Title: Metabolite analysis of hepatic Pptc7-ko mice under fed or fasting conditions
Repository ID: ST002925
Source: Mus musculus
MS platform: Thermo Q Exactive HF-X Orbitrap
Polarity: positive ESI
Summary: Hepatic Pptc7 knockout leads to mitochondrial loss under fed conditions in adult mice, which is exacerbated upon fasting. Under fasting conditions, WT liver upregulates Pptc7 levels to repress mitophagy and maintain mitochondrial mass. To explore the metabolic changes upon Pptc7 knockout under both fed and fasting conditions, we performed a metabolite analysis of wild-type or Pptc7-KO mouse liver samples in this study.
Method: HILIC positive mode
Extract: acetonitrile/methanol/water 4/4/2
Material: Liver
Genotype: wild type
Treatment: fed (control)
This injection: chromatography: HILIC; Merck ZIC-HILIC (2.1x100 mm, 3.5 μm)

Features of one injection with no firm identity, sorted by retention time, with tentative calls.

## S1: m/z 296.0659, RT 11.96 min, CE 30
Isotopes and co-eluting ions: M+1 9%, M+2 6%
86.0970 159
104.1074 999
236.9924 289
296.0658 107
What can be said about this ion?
[M+K]+ of C8H20NO6P, probably Glycero-3-phosphocholine, C[N+](C)(C)CCOP(=O)([O-])OCC(O)CO. Likely class: Glycerophospholipids. Estimated probability 0.87.
Structure candidates for C8H20NO6P [M+K]+, most likely first: Glycero-3-phosphocholine, C[N+](C)(C)CCOP(=O)([O-])OCC(O)CO: 0.87; none of these: 0.13
Assigned peaks: 296.0658 C8H20KNO6P+ (precursor); 236.9924 C5H11KO6P+ (piece *CCOP(=O)([O-])OCC(O)CO); 104.1074 C5H14NO+ choline; 86.0970 C5H12N+

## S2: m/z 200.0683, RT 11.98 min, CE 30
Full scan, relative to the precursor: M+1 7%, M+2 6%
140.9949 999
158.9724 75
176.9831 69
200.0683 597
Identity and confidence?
C7H15KNO3+; most likely C7H15NO3 as [M+K]+. No structure assigned. This ion alone may not settle the call. Estimated probability 0.85.
Assigned peaks: 200.0683 C7H15KNO3+ (precursor); 140.9949 C4H6KO3+

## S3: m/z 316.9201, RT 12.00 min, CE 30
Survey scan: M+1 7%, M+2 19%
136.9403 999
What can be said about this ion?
Reads as salt cluster ion (C4H9O8PNaK2+). Estimated probability 0.95.

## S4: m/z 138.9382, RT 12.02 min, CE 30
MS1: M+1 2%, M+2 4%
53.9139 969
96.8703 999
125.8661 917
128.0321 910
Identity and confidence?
Reads as inorganic or metal-containing ion. Estimated probability 0.65.

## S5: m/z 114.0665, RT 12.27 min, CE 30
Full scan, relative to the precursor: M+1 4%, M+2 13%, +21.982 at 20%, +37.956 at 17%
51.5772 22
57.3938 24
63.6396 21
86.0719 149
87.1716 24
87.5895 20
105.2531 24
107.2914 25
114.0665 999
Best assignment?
The ion is C4H8N3O+. This scan alone may not settle the call.

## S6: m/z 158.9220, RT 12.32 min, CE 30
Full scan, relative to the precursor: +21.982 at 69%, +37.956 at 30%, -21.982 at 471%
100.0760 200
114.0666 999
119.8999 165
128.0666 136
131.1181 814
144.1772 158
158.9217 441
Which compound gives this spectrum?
No annotation.

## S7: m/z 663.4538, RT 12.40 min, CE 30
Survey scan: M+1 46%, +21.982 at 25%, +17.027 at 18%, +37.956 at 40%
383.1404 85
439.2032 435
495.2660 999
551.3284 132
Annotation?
[M+H]+ of C42H63O4P; probably Tris(2,4-di-tert-butylphenyl)phosphate, CC(C)(C)c1ccc(OP(=O)(Oc2ccc(C(C)(C)C)cc2C(C)(C)C)Oc2ccc(C(C)(C)C)cc2C(C)(C)C)c(C(C)(C)C)c1 or a near isomer. Likely class: Organic phosphoric acids and derivatives. Estimated probability 0.83.
Structure candidates for C42H63O4P [M+H]+, most likely first: Tris(2,4-di-tert-butylphenyl)phosphate, CC(C)(C)c1ccc(OP(=O)(Oc2ccc(C(C)(C)C)cc2C(C)(C)C)Oc2ccc(C(C)(C)C)cc2C(C)(C)C)c(C(C)(C)C)c1: 0.43; tris(3,5-ditert-butylphenyl) phosphate, CC(C)(C)c1cc(OP(=O)(Oc2cc(C(C)(C)C)cc(C(C)(C)C)c2)Oc2cc(C(C)(C)C)cc(C(C)(C)C)c2)cc(C(C)(C)C)c1: 0.03; none of these: 0.54
Assigned peaks: 551.3284 C34H48O4P+; 495.2660 C30H40O4P+; 439.2032 C26H32O4P+

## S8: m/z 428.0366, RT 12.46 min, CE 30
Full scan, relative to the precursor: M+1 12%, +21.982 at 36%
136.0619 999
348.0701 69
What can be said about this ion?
Tentatively Adenosine 5'-diphosphate, Nc1ncnc2c1ncn2C1OC(COP(=O)(O)OP(=O)(O)O)C(O)C1O (C10H15N5O10P2, [M+H]+). Likely class: Purine nucleotides. Estimated probability 0.69.
Structure candidates for C10H15N5O10P2 [M+H]+, most likely first: Adenosine 5'-diphosphate, Nc1ncnc2c1ncn2C1OC(COP(=O)(O)OP(=O)(O)O)C(O)C1O: 0.69; Adenosine 3',5'-diphosphate, Nc1ncnc2c1ncn2C1OC(COP(=O)(O)O)C(OP(=O)(O)O)C1O: 0.05; none of these: 0.26
Assigned peaks: 136.0619 C5H6N5+

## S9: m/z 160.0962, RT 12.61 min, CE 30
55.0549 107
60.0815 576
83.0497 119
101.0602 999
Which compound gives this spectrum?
[M+H]+ of C7H13NO3; a weak lead is C2:0 N-Acyl 5-aminovaleric acid, CC(=O)NCCCCC(=O)O or something close to it. Likely class: Fatty Acyls. Estimated probability 0.64. The spectrum may be mixed.
Structure candidates for C7H13NO3 [M+H]+, most likely first: C2:0 N-Acyl 5-aminovaleric acid, CC(=O)NCCCCC(=O)O: 0.44; none of these: 0.56
Assigned peaks: 101.0602 C5H9O2+; 83.0497 C5H7O+; 60.0815 C3H10N+; 55.0549 C4H7+

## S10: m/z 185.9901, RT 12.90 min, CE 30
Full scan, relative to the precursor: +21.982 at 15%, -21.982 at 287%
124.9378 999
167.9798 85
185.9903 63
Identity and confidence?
Reads as inorganic or metal-containing ion. Estimated probability 0.80.

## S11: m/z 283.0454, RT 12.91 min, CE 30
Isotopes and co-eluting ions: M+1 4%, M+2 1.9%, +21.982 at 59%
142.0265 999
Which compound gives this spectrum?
[2M+H]+ of C2H8NO4P, probably Ethanolamine phosphate, NCCOP(=O)(O)O. Likely class: Organic phosphoric acids and derivatives. This ion alone may not settle the call. Estimated probability 0.87.
Assigned peaks: 142.0265 C2H9NO4P+

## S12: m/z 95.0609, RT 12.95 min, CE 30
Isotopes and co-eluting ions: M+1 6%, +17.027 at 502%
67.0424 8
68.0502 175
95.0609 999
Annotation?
C5H7N2+; most likely C5H6N2 as [M+H]+. No structure assigned. Estimated probability 0.86.
Structure candidates for C5H6N2 [M+H]+, most likely first: 1-Vinylimidazole, C=Cn1ccnc1: 0.13; 3-Pyridinamine, Nc1cccnc1: 0.04; none of these: 0.83
Assigned peaks: 95.0609 C5H7N2+ (precursor); 68.0502 C4H6N+

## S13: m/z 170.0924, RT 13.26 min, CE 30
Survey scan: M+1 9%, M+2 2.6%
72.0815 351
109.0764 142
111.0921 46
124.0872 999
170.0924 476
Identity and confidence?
[M+H]+ of C7H11N3O2; probably 1-Methyl-L-histidine, Cn1cnc(CC(N)C(=O)O)c1 or a near isomer. Likely class: Carboxylic acids and derivatives. Estimated probability 0.74.
Structure candidates for C7H11N3O2 [M+H]+, most likely first: 1-Methyl-L-histidine, Cn1cnc(CC(N)C(=O)O)c1: 0.39; 3-methylhistidine, Cn1cncc1CC(N)C(=O)O: 0.04; none of these: 0.57
Assigned peaks: 170.0924 C7H12N3O2+ (precursor); 124.0872 C6H10N3+; 111.0921 C6H11N2+; 109.0764 C6H9N2+; 72.0815 C4H10N+

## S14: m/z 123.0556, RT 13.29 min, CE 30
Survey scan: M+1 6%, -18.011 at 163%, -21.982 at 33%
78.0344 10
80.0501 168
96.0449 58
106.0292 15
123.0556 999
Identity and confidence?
Tentatively Nicotinamide, NC(=O)c1cccnc1 (C6H6N2O, [M+H]+). Likely class: Pyridines and derivatives. Estimated probability 0.65.
Structure candidates for C6H6N2O [M+H]+, most likely first: Nicotinamide, NC(=O)c1cccnc1: 0.65; none of these: 0.35
Assigned peaks: 123.0556 C6H7N2O+ (precursor); 106.0292 C6H4NO+; 96.0449 C5H6NO+; 80.0501 C5H6N+; 78.0344 C5H4N+

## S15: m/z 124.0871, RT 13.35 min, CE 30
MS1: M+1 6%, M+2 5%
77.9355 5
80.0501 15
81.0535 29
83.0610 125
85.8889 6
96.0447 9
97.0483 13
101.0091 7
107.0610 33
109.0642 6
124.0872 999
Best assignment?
Best ion formula, uncertain: C6H10N3+. Possibly formed in the source. Estimated probability 0.77.
Assigned peaks: 124.0872 C6H10N3+ (precursor); 107.0610 C6H7N2+; 83.0610 C4H7N2+; 80.0501 C5H6N+

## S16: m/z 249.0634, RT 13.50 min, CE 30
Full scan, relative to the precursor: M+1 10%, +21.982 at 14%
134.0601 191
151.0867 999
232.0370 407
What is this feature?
[M+H]+ of C8H13N2O5P, probably pyridoxamine phosphate, Cc1ncc(COP(=O)(O)O)c(CN)c1O. Estimated probability 0.77.
Structure candidates for C8H13N2O5P [M+H]+, most likely first: pyridoxamine phosphate, Cc1ncc(COP(=O)(O)O)c(CN)c1O: 0.77; none of these: 0.23
Assigned peaks: 232.0370 C8H11NO5P+; 151.0867 C8H11N2O+ (piece *Cc1cnc(C)c(O)c1CN); 134.0601 C8H8NO+

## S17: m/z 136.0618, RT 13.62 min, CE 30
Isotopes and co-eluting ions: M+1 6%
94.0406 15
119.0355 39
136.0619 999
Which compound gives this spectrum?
The ion is C5H6N5+. Estimated probability 1.00.
Assigned peaks: 136.0619 C5H6N5+ (precursor); 119.0355 C5H3N4+; 94.0406 C4H4N3+

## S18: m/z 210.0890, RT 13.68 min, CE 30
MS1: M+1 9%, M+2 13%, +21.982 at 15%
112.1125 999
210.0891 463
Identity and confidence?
[M+H]+ of C7H16NO4P; a weak lead is 2-(cyclopentylamino)ethyl dihydrogen phosphate, O=P(O)(O)OCCNC1CCCC1 or something close to it. Likely class: Organic phosphoric acids and derivatives. Estimated probability 0.61.
Structure candidates for C7H16NO4P [M+H]+, most likely first: 2-(cyclopentylamino)ethyl dihydrogen phosphate, O=P(O)(O)OCCNC1CCCC1: 0.19; none of these: 0.81
Assigned peaks: 210.0891 C7H17NO4P+ (precursor); 112.1125 C7H14N+

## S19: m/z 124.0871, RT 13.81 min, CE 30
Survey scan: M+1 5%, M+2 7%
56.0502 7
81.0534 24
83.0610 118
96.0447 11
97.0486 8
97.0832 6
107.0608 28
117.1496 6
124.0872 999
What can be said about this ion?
Best ion formula, uncertain: C6H10N3+. Possibly formed in the source. Estimated probability 0.86.
Assigned peaks: 124.0872 C6H10N3+ (precursor); 107.0608 C6H7N2+; 83.0610 C4H7N2+; 56.0502 C3H6N+

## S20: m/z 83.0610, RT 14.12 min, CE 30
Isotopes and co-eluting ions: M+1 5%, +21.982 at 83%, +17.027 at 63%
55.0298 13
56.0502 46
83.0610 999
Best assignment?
Best ion formula, uncertain: C4H7N2+. Likely class: Azoles. Estimated probability 0.83.
Structure candidates for C4H6N2 [M+H]+, most likely first: Fomepizole, Cc1cn[nH]c1: 0.32; 4-methylimidazole, Cc1cnc[nH]1: 0.12; 1-Methylimidazole, Cn1ccnc1: 0.04; 2-Methylimidazole, Cc1ncc[nH]1: 0.04; none of these: 0.48
Assigned peaks: 83.0610 C4H7N2+ (precursor); 56.0502 C3H6N+; 55.0298 C2H3N2+

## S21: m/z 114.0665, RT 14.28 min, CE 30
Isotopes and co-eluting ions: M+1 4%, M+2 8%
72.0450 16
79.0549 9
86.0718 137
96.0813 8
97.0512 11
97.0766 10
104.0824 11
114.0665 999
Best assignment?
[M+H]+ of C4H7N3O; a weak lead is Creatinine, CN1CC(=O)NC1=N or something close to it. Likely class: Carboxylic acids and derivatives. Estimated probability 0.54.
Structure candidates, most likely first: Creatinine, CN1CC(=O)NC1=N as [M+H]+: 0.38; Creatine, CN(CC(=O)O)C(=N)N as [M+H-H2O]+: 0.07; none of these: 0.55
Assigned peaks: 114.0665 C4H8N3O+ (precursor); 86.0718 C3H8N3+; 72.0450 C3H6NO+

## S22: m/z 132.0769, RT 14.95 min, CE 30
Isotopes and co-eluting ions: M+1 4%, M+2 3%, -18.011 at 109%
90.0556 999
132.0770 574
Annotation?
[M+H]+ of C4H9N3O2, probably Creatine, CN(CC(=O)O)C(=N)N. Likely class: Carboxylic acids and derivatives. Estimated probability 0.88.
Structure candidates for C4H9N3O2 [M+H]+, most likely first: Creatine, CN(CC(=O)O)C(=N)N: 0.88; none of these: 0.12
Assigned peaks: 132.0770 C4H10N3O2+ (precursor); 90.0556 C3H8NO2+

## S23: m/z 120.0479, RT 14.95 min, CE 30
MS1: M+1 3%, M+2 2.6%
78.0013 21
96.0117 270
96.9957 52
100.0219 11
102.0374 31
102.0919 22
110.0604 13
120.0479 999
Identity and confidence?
Mass differences fit H2O to 102.0374.

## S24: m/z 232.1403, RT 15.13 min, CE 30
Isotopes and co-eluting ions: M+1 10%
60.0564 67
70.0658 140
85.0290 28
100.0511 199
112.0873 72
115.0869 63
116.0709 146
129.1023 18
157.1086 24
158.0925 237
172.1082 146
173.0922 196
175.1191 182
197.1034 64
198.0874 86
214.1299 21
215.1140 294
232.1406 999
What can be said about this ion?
[M+H]+ of C8H17N5O3; a weak lead is Gly-Arg, N=C(N)NCCCC(NC(=O)CN)C(=O)O or something close to it. Likely class: Carboxylic acids and derivatives. Estimated probability 0.63.
Structure candidates for C8H17N5O3 [M+H]+, most likely first: Gly-Arg, N=C(N)NCCCC(NC(=O)CN)C(=O)O: 0.63; Arginylglycine, N=C(N)NCCCC(N)C(=O)NCC(=O)O: 0.03; none of these: 0.34
Assigned peaks: 232.1406 C8H18N5O3+ (precursor); 215.1140 C8H15N4O3+; 214.1299 C8H16N5O2+; 197.1034 C8H13N4O2+; 175.1191 C6H15N4O2+; 173.0922 C7H13N2O3+; 172.1082 C7H14N3O2+; 158.0925 C6H12N3O2+; 157.1086 C6H13N4O+; 129.1023 C6H13N2O+; 116.0709 C5H10NO2+; 115.0869 C5H11N2O+; 112.0873 C5H10N3+; 100.0511 C3H6N3O+; 85.0290 C4H5O2+; 70.0658 C4H8N+

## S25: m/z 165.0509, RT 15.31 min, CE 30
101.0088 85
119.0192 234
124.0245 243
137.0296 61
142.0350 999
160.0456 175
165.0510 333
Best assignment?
Reads as magnesium adduct ion (MgC6H9N2O2+). Estimated probability 0.94.
